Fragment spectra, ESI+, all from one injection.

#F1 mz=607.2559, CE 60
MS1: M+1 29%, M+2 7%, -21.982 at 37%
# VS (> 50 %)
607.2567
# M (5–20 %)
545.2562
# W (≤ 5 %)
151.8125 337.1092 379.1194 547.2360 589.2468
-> Best ion formula, uncertain: C25H44NaO15+. Elutes at 335 s.
Annotated peaks: 607.2567 = C25H44NaO15+ precursor; 589.2468 = C25H42NaO14+; 547.2360 = C23H40NaO13+; 545.2562 = C24H42NaO12+; 337.1092 = C11H22NaO10+

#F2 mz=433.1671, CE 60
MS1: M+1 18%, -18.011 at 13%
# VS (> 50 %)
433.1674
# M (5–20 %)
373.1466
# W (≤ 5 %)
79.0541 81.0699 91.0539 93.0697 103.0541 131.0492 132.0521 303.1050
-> Best ion formula, uncertain: C17H30NaO11+. Elutes at 335 s.
Annotated peaks: 433.1674 = C17H30NaO11+ precursor; 373.1466 = C15H26NaO9+; 303.1050 = C11H20NaO8+; 131.0492 = C9H7O+; 103.0541 = C8H7+; 93.0697 = C7H9+; 91.0539 = C7H7+; 81.0699 = C6H9+; 79.0541 = C6H7+

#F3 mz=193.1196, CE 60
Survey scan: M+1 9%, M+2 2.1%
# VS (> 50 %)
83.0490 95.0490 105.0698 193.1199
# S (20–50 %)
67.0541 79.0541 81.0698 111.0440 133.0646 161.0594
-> Ion C10H18NaO2+, likely [M+Na]+ of C10H18O2; structure open. Elutes at 335 s.
Annotated peaks: 193.1199 = C10H18NaO2+ precursor; 105.0698 = C8H9+; 95.0490 = C6H7O+; 83.0490 = C5H7O+; 81.0698 = C6H9+; 79.0541 = C6H7+; 67.0541 = C5H7+
Structure candidates for C10H18O2 [M+Na]+, most likely first: Sobrerol, CC1=CCC(C(C)(C)O)CC1O 0.23; 2-exo-hydroxy-1,8-cineole, CC1(C)OC2(C)CCC1CC2O 0.07; 1,7,7-trimethylbicyclo[2.2.1]heptane-2,3-diol, CC1(C)C2CCC1(C)C(O)C2O 0.04; 2-[(1S)-4-(hydroxymethyl)cyclohex-3-en-1-yl]propan-2-ol, CC(C)(O)C1CC=C(CO)CC1 0.03; CC1(C)C2CC(O)C(C)(O)C1C2 0.03; other 0.60

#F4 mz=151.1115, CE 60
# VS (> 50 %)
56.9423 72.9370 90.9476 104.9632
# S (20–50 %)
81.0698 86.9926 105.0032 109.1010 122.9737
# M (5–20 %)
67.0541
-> Composition C10H15O+; not identified further. Much of the strong signal is not assigned to this ion. The spectrum may be mixed. Elutes at 334 s.

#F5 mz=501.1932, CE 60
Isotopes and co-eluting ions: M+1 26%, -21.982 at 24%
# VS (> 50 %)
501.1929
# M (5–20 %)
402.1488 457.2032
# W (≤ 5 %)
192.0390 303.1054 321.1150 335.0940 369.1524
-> Best ion formula, uncertain: C21H34NaO12+. This ion alone may not settle the call. Elutes at 335 s.
Annotated peaks: 501.1929 = C21H34NaO12+ precursor; 457.2032 = C20H34NaO10+; 369.1524 = C16H26NaO8+; 335.0940 = C11H20NaO10+; 321.1150 = C11H22NaO9+; 303.1054 = C11H20NaO8+

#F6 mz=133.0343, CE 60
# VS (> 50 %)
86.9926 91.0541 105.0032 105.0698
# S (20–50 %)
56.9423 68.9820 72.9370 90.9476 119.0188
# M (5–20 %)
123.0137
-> Probably not a sample metabolite as such: magnesium adduct ion, MgC3H9O4+. The spectrum may be mixed. Elutes at 336 s.

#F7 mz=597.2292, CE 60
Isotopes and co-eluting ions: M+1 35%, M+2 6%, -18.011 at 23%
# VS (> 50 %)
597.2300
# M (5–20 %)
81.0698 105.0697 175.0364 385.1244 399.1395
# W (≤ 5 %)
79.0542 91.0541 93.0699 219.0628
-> Ion C30H38NaO11+, likely [M+Na]+ of C30H38O11; structure open. Class: Dibenzylbutane lignans. A better scan would help confirm this. Elutes at 334 s.
Annotated peaks: 597.2300 = C30H38NaO11+ precursor; 385.1244 = C19H22NaO7+; 219.0628 = C10H12NaO4+; 175.0364 = C8H8NaO3+; 105.0697 = C8H9+; 93.0699 = C7H9+; 91.0541 = C7H7+; 81.0698 = C6H9+; 79.0542 = C6H7+
Structure candidates for C30H38O11 [M+Na]+, most likely first: COc1cc(C(O)C(CO)Oc2ccc(C(O)C(CO)Oc3ccc(CCCO)cc3OC)cc2OC)ccc1O 0.30; other 0.70

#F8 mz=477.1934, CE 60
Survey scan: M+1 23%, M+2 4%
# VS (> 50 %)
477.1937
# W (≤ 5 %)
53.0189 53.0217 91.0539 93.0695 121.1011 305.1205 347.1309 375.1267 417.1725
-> Best ion formula, uncertain: C19H34NaO12+. Elutes at 332 s.
Annotated peaks: 477.1937 = C19H34NaO12+ precursor; 417.1725 = C17H30NaO10+; 375.1267 = C14H24NaO10+; 347.1309 = C13H24NaO9+; 305.1205 = C11H22NaO8+; 121.1011 = C9H13+; 93.0695 = C7H9+; 91.0539 = C7H7+

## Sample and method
MS platform: Thermo Q Exactive Orbitrap
Study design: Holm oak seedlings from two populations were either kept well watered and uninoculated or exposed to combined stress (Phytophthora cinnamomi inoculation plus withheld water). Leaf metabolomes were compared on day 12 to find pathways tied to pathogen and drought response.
Run type: pooled QC
Method: positive mode
Sample: chromatography: Reversed phase; ACQUITY UPLC BEH C18 (100 x 2.1mm,1.7um); material: Plant
Title: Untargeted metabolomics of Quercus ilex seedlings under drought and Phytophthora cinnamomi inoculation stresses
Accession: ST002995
